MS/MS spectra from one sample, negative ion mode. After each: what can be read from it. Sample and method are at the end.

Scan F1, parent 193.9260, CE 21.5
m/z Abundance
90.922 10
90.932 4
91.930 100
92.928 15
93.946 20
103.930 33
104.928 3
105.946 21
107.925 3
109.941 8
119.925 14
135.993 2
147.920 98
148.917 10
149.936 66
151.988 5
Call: Likely inorganic or metal-containing ion. (p = 0.80). Retention 780 s.

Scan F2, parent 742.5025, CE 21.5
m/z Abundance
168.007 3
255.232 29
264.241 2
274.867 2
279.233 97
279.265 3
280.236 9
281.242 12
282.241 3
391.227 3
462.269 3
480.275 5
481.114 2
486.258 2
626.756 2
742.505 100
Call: Ion C40H73NO9P-, likely [M-H]- of C40H74NO9P; structure open. Likely class: Glycerophospholipids. (p = 0.82). Retention 780 s.
Chance of each structure for C40H74NO9P [M-H]-: 0.16 CCCCCC=CCC=CCCCCCCCC(=O)OC(COC(=O)CCCCCCCCCCCCCCC)COP(=O)(O)OCCNC=O (in silico) | 0.84 none of these
Annotated peaks: m/z 742.505 C40H73NO9P- (precursor) | m/z 279.233 C18H31O2- | m/z 255.232 C16H31O2-

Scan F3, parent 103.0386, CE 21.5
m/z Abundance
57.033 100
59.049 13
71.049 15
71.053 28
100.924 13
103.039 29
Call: Neutral losses: CO2 to 59.049, CH2O2 to 57.033. Formula: undetermined. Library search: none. Retention 781 s.

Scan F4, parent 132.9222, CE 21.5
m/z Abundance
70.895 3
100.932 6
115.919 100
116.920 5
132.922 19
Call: Likely inorganic or metal-containing ion. This scan alone may not settle the call. (p = 0.78). Retention 780 s.

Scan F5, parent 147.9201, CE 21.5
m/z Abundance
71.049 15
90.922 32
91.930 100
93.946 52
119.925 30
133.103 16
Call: Likely inorganic or metal-containing ion. (p = 0.80). Retention 778 s.

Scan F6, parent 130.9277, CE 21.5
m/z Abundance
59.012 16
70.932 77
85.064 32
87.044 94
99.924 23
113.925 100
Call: Likely inorganic or metal-containing ion. (p = 0.80) The spectrum may be mixed. Retention 780 s.

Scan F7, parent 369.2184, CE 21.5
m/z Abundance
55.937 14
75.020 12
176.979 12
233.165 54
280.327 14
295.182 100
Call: Tentative composition C22H29N2O3-. This scan alone may not settle the call. (p = 0.77). Retention 770 s.
Annotated peaks: m/z 295.182 C19H23N2O- | m/z 233.165 C14H21N2O-

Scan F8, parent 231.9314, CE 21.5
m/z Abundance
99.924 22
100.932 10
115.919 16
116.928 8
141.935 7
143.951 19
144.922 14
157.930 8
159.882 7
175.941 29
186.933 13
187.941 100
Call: Likely inorganic or metal-containing ion. (p = 0.80). Retention 779 s.

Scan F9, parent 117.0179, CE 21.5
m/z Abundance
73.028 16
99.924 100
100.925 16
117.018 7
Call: Likely inorganic or metal-containing ion. (p = 0.80) The spectrum may be mixed. Retention 782 s.

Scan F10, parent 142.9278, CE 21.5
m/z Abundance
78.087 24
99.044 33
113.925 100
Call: Likely inorganic or metal-containing ion. This scan alone may not settle the call. (p = 0.78) The spectrum may be mixed. Retention 780 s.

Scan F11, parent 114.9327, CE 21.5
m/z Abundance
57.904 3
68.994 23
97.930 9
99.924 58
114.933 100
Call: Likely inorganic or metal-containing ion. This scan alone may not settle the call. (p = 0.78) The spectrum may be mixed. Retention 780 s.

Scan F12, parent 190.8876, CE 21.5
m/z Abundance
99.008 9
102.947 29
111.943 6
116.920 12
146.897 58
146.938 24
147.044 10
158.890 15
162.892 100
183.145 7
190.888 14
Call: Likely inorganic or metal-containing ion. (p = 0.80) The spectrum may be mixed. Retention 774 s.

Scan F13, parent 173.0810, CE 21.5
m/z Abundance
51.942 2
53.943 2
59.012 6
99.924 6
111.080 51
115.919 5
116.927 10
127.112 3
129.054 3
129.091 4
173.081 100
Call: Likely inorganic or metal-containing ion. This scan alone may not settle the call. (p = 0.78). Retention 768 s.

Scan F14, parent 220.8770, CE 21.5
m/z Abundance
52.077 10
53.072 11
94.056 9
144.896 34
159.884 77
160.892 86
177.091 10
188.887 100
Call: Likely inorganic or metal-containing ion. (p = 0.80). Retention 775 s.

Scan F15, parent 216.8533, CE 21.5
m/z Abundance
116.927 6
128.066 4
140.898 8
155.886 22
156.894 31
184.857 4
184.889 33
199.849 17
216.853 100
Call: Likely inorganic or metal-containing ion. (p = 0.80) The spectrum may be mixed. Retention 773 s.

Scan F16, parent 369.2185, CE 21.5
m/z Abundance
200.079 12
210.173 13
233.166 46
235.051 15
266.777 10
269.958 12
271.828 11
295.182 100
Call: Tentative composition C22H29N2O3-. This scan alone may not settle the call. (p = 0.86). Retention 782 s.
Annotated peaks: m/z 295.182 C19H23N2O- | m/z 233.166 C14H21N2O-

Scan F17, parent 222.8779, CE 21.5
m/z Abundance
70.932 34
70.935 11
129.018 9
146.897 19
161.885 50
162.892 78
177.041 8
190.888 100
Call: Likely inorganic or metal-containing ion. (p = 0.80). Retention 768 s.

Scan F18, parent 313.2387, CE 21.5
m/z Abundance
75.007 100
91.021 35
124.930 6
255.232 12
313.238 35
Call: Ion formula C18H33O4-; adduct and structure open. This scan alone may not settle the call. Much of the strong signal is not assigned to this ion. Retention 774 s.

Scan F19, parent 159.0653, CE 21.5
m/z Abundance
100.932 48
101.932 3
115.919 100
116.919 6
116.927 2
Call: Likely inorganic or metal-containing ion. (p = 0.80) The spectrum may be mixed. Retention 781 s.

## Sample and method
Source: Solanum lycopersicum
Mass spectrometer: Thermo Q Exactive Plus Orbitrap
Preparation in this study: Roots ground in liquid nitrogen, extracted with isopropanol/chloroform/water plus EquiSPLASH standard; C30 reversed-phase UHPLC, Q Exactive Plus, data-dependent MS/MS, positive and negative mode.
Treatment: hypoxia (48 h waterlogging)
Extract: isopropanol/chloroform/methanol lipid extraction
Material: roots
Method: C30 reversed phase, negative mode
Strain: Moneymaker
Title: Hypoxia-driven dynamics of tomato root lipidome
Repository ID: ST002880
